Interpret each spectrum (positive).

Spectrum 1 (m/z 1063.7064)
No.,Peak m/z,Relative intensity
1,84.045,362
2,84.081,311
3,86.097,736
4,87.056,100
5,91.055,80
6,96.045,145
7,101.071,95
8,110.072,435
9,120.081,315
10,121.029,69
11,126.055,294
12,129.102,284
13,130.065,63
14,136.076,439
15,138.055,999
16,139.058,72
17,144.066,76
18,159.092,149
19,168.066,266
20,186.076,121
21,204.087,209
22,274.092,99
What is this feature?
Small ions: 168.066 C8H10NO3+, 159.092 C10H11N2+, 144.066 C6H10NO3+, 138.055 C7H8NO2+, 136.076 C8H10NO+, 130.065 C9H8N+, 126.055 C6H8NO2+, 120.081 C8H10N+, 110.072 C5H8N3+, 101.071 C4H9N2O+, 96.045 C5H6NO+, 91.055 C7H7+, 87.056 C3H7N2O+, 86.097 C5H12N+, 84.081 C5H10N+, 84.045 C4H6NO+. Commonly read as 136.076 (tyrosine immonium), 120.081 (phenylalanine immonium), 110.072 (histidine immonium), though other structures fit. Elutes at 1690 s.

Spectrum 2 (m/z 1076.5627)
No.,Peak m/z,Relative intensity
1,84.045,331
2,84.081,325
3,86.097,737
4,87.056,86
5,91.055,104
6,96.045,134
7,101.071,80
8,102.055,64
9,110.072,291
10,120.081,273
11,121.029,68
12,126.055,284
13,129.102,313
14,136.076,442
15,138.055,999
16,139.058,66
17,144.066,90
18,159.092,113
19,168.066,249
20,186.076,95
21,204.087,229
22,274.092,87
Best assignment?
Best ion formula, uncertain: C52H86NO22+. Elutes at 1720 s.
Assigned peaks: 84.045 = C4H6NO+; 84.081 = C5H10N+; 86.097 = C5H12N+; 91.055 = C7H7+; 96.045 = C5H6NO+; 102.055 = C4H8NO2+; 120.081 = C8H10N+; 121.029 = C7H5O2+; 126.055 = C6H8NO2+; 136.076 = C8H10NO+; 138.055 = C7H8NO2+; 144.066 = C6H10NO3+; 168.066 = C8H10NO3+; 186.076 = C8H12NO4+; 204.087 = C8H14NO5+; 274.092 = C11H16NO7+

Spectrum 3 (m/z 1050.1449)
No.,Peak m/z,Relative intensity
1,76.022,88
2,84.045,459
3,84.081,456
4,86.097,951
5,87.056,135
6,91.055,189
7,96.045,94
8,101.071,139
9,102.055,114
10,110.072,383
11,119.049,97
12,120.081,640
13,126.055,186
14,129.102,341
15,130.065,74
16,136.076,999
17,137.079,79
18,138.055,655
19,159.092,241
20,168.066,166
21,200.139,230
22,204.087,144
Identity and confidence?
Small ions: 168.066 C8H10NO3+, 159.092 C10H11N2+, 138.055 C7H8NO2+, 136.076 C8H10NO+, 130.065 C9H8N+, 126.055 C6H8NO2+, 120.081 C8H10N+, 110.072 C5H8N3+, 102.055 C4H8NO2+, 101.071 C4H9N2O+, 96.045 C5H6NO+, 91.055 C7H7+, 87.056 C3H7N2O+, 86.097 C5H12N+, 84.081 C5H10N+, 84.045 C4H6NO+. Commonly read as 159.092 (tryptophan immonium), 136.076 (tyrosine immonium), 120.081 (phenylalanine immonium), though other structures fit. Elutes at 1723 s.

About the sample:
Sample origin: Vipera
MS platform: Q Exactive HF
Preparation in this study: Venom samples analysed native or reduced with TCEP; top-down LC-MS/MS on Q Exactive HF.
Material: venom
Treatment: reduced with TCEP
Title: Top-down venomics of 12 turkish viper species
